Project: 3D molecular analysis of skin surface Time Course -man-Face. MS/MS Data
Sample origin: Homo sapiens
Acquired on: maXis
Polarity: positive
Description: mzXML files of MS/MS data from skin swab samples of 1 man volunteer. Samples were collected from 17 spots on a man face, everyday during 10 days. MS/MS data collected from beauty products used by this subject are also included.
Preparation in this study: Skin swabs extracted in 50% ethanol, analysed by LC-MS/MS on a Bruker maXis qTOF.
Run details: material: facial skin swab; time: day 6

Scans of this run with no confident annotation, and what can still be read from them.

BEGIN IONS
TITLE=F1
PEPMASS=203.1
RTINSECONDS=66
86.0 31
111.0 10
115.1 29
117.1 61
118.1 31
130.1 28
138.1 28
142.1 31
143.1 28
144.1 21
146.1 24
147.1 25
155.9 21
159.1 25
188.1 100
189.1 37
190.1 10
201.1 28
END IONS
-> Ion formula probably C9H19N2O3+. The call may need more than this one scan.

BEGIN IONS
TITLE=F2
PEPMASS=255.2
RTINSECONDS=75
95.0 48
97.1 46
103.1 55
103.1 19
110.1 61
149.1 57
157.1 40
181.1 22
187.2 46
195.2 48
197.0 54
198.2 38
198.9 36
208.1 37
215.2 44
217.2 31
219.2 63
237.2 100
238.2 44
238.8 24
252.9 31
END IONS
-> Ion formula probably C16H31O2+. A better scan would help confirm this.

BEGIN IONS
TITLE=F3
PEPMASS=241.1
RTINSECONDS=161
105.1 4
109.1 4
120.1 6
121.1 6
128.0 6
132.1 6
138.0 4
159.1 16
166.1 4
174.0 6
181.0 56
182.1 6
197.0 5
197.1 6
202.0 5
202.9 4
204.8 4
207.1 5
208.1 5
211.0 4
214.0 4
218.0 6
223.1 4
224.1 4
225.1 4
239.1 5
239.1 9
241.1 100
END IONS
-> Tentatively triacetin, CC(=O)OCC(COC(C)=O)OC(C)=O (C9H14O6, [M+Na]+).
Structure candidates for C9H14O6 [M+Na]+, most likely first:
- triacetin, CC(=O)OCC(COC(C)=O)OC(C)=O: 58%
- other: 42%
